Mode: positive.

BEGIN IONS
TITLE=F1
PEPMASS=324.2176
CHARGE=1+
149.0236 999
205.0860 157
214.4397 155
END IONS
The ion is C18H30NO4+. Likely class: Benzene and substituted derivatives. Eluted at 2.6 min. CE 30.
Chance of each structure for C18H26O4 [M+NH4]+: 10% Dipentyl phthalate, CCCCCOC(=O)c1ccccc1C(=O)OCCCCC; 90% other
Fragment ions: 149.0236 = C8H5O3+ (C10H25NO lost)

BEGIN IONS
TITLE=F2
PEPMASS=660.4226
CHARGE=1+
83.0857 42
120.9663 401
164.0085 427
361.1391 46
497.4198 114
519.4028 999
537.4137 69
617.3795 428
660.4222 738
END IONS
Tentatively the lipid PE 27:0;O (C32H64NO9P, [M+Na]+). Eluted at 2.6 min. CE 30.
Fragment ions: 83.0857 = C6H11+; 164.0085 = C2H8NNaO4P+; 361.1391 = C14H27NaO7P+; 519.4028 = C30H56NaO5+ (C2H8NO4P lost); 537.4137 = C30H58NaO6+ (C2H6NO3P lost); 617.3795 = C30H59NaO9P+ (C2H5N lost); 660.4222 = C32H64NNaO9P+ precursor

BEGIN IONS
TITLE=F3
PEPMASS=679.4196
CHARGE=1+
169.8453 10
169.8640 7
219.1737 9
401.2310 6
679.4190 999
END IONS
Ion C39H60NaO8+, likely [M+Na]+ of C39H60O8; structure open. Eluted at 2.6 min. CE 30.

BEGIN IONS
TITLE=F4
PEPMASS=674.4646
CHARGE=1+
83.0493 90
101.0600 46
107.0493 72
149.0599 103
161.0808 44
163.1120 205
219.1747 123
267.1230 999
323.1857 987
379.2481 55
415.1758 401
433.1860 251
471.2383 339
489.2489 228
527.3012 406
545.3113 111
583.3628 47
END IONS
Likely CC(C)(C)c1cc(CCC(=O)OCC(CO)(CO)COC(=O)CCc2cc(C(C)(C)C)c(O)c(C(C)(C)C)c2)cc(C(C)(C)C)c1O (C39H60O8, [M+NH4]+). Likely class: Benzene and substituted derivatives. Eluted at 2.6 min. CE 30.
Chance of each structure for C39H60O8 [M+NH4]+: 77% CC(C)(C)c1cc(CCC(=O)OCC(CO)(CO)COC(=O)CCc2cc(C(C)(C)C)c(O)c(C(C)(C)C)c2)cc(C(C)(C)C)c1O; 23% other
Fragment ions: 83.0493 = C5H7O+; 101.0600 = C5H9O2+; 107.0493 = C7H7O+ hydroxybenzyl; 149.0599 = C9H9O2+; 161.0808 = C7H13O4+; 163.1120 = C11H15O+; 219.1747 = C15H23O+; 267.1230 = C14H19O5+; 323.1857 = C18H27O5+; 379.2481 = C22H35O5+; 433.1860 = C23H29O8+; 489.2489 = C27H37O8+ (C12H27N lost); 545.3113 = C31H45O8+ (C8H19N lost)

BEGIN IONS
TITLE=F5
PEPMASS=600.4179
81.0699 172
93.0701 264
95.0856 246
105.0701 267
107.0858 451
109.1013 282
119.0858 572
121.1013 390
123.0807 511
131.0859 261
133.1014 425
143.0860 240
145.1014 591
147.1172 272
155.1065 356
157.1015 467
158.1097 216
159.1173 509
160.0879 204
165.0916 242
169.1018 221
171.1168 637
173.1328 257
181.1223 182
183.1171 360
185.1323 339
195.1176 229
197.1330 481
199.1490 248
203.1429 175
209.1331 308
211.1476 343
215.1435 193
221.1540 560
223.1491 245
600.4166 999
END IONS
By mass alone: 173.1328 C13H17+, 171.1168 C13H15+, 169.1018 C13H13+, 165.0916 C10H13O2+, 159.1173 C12H15+, 157.1015 C12H13+, 155.1065 C9H15O2+, 147.1172 C11H15+, 145.1014 C11H13+, 143.0860 C11H11+, 133.1014 C10H13+, 131.0859 C10H11+, 123.0807 C8H11O+, 121.1013 C9H13+, 119.0858 C9H11+, 109.1013 C8H13+, 107.0858 C8H11+, 105.0701 C8H9+, 95.0856 C7H11+, 93.0701 C7H9+, 81.0699 C6H9+. Eluted at 2.6 min. CE 30.

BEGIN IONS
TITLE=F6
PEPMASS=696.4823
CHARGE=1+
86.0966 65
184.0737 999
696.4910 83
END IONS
Tentatively the lipid PC 27:0;O2 (C35H70NO10P, [M+H]+). Eluted at 2.7 min. CE 30.
Fragment ions: 86.0966 = C5H12N+; 184.0737 = C5H15NO4P+

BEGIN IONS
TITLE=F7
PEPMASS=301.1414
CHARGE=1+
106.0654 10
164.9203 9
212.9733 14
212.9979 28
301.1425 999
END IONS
The ion is C16H22NaO4+. Another ion of the same compound would help confirm this. Eluted at 2.7 min. CE 30.

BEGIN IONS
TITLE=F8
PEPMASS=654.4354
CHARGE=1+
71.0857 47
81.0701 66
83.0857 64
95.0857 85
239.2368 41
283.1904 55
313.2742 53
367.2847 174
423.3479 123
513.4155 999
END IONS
Ion formula probably C32H65NO10P+. Eluted at 2.7 min. CE 30.
Fragment ions: 71.0857 = C5H11+; 81.0701 = C6H9+; 83.0857 = C6H11+; 95.0857 = C7H11+; 239.2368 = C16H31O+; 283.1904 = C16H27O4+; 313.2742 = C19H37O3+; 367.2847 = C22H39O4+; 423.3479 = C26H47O4+; 513.4155 = C30H57O6+ (C2H8NO4P lost)

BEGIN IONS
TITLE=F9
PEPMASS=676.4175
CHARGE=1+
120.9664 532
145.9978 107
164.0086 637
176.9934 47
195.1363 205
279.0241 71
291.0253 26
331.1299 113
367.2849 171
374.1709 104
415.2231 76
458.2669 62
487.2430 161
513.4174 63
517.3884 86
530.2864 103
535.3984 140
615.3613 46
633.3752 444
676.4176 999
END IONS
Tentatively the lipid PE 27:0;O2 (C32H64NO10P, [M+Na]+). Eluted at 2.8 min. CE 30.
Fragment ions: 145.9978 = C2H6NNaO3P+; 164.0086 = C2H8NNaO4P+; 176.9934 = C3H7NaO5P+; 195.1363 = C10H20NaO2+; 279.0241 = C7H13NaO8P+; 291.0253 = C8H13NaO8P+; 367.2849 = C22H39O4+; 374.1709 = C15H30NNaO6P+; 415.2231 = C19H37NaO6P+; 487.2430 = C22H41NaO8P+ (C10H23NO2 lost); 530.2864 = C24H46NNaO8P+ (C8H18O2 lost); 535.3984 = C30H56NaO6+ (C2H8NO4P lost); 633.3752 = C30H59NaO10P+ (C2H5N lost); 676.4176 = C32H64NNaO10P+ precursor

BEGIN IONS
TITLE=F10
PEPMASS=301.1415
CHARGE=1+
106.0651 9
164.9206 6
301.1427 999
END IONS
The ion is C16H22NaO4+. Another ion of the same compound would help confirm this. Eluted at 2.8 min. CE 30.

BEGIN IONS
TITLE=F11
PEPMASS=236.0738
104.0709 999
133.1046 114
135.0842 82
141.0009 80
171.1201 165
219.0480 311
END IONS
Ion formula probably C12H14NO2S+. Another ion of the same compound would help confirm this. The spectrum may be mixed. Eluted at 2.8 min. CE 30.
Fragment ions: 141.0009 = C6H5O2S+ (C6H9N lost); 219.0480 = C12H11O2S+ (NH3 lost)

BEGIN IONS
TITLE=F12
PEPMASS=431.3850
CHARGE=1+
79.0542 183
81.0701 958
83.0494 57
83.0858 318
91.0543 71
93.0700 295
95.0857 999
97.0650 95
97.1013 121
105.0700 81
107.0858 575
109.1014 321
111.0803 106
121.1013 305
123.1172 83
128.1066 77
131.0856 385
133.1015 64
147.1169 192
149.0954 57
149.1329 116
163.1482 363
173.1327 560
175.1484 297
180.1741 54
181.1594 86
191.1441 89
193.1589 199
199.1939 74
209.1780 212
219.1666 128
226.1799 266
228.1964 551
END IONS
Candidate ion formulas, none certain: C24H51N2O4+ (97% of fragment height). Assuming C24H51N2O4+: fragment formulas: 228.1964 C13H26NO2+, 226.1799 C13H24NO2+, 193.1589 C13H21O+, 191.1441 C13H19O+, 181.1594 C12H21O+, 180.1741 C12H22N+, 175.1484 C13H19+, 173.1327 C13H17+, 163.1482 C12H19+, 149.1329 C11H17+, 149.0954 C10H13O+, 147.1169 C11H15+, 133.1015 C10H13+, 131.0856 C10H11+, 128.1066 C7H14NO+, 123.1172 C9H15+, 121.1013 C9H13+, 111.0803 C7H11O+, 109.1014 C8H13+, 107.0858 C8H11+, 105.0700 C8H9+, 97.1013 C7H13+, 97.0650 C6H9O+, 95.0857 C7H11+, 93.0700 C7H9+, 91.0543 C7H7+, 83.0858 C6H11+, 83.0494 C5H7O+, 81.0701 C6H9+, 79.0542 C6H7+. Eluted at 2.8 min. CE 30.

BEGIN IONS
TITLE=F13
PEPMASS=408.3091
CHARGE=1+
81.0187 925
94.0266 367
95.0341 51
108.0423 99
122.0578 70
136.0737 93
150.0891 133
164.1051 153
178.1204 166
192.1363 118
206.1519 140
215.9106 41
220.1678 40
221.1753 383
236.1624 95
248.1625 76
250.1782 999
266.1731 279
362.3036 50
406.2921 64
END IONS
Candidate ion formulas, none certain: C22H43NNaO4+ (94% of fragment height). Eluted at 2.8 min. CE 30.

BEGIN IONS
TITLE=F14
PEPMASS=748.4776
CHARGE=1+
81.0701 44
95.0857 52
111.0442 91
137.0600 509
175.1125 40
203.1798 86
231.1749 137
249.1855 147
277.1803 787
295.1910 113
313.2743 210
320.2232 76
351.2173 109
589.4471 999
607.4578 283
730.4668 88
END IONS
Ion formula probably C38H71NO11P+. Eluted at 2.8 min. CE 30.
Fragment ions: 81.0701 = C6H9+; 95.0857 = C7H11+; 111.0442 = C6H7O2+; 137.0600 = C8H9O2+; 175.1125 = C12H15O+; 203.1798 = C15H23+; 231.1749 = C16H23O+; 249.1855 = C16H25O2+; 277.1803 = C17H25O3+; 295.1910 = C17H27O4+; 313.2743 = C19H37O3+; 320.2232 = C19H30NO3+; 351.2173 = C20H31O5+; 589.4471 = C36H61O6+ (C2H10NO5P lost); 607.4578 = C36H63O7+ (C2H8NO4P lost); 730.4668 = C38H69NO10P+ (H2O lost)

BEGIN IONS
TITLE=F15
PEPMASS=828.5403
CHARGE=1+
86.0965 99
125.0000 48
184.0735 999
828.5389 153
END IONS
Likely the lipid PC 36:5;O3 (C44H78NO11P, [M+H]+). Eluted at 2.9 min. CE 30.
Fragment ions: 86.0965 = C5H12N+; 125.0000 = C2H6O4P+; 184.0735 = C5H15NO4P+; 828.5389 = C44H79NO11P+ precursor

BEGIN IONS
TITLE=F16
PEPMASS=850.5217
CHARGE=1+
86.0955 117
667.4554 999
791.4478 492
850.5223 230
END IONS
Ion C44H78NNaO11P+, likely [M+Na]+ of C44H78NO11P; structure open. Likely class: Glycerophospholipids. Eluted at 3.0 min. CE 30.
Chance of each structure for C44H78NO11P [M+Na]+: 25% CCCCCC=CCC1C(=CC2OC2CCCC(=O)OC(COC(=O)CCCCCCCCCCCCCCC)COP(=O)([O-])OCC[N+](C)(C)C)C(=O)CC1O; 7% CCCCCC=CCC=CCCCCCCCC(=O)OCC(COP(=O)([O-])OCC[N+](C)(C)C)OC(=O)CC=CCC1C(O)CC(O)C1C=CC(O)CCCCC; 6% CCCCCC=CCC=CCCCCCCCC(=O)OC(COC(=O)CC=CCC1C(O)CC(O)C1C=CC(O)CCCCC)COP(=O)([O-])OCC[N+](C)(C)C; 62% other
Fragment ions: 791.4478 = C41H69NaO11P+ (C3H9N lost); 850.5223 = C44H78NNaO11P+ precursor

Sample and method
Sample origin: Arabidopsis thaliana
Mass spectrometer: Thermo Q Exactive HF hybrid Orbitrap
Sample: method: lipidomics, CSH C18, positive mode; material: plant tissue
Dataset: Arabidopsis Nit1 knockout metabolomics
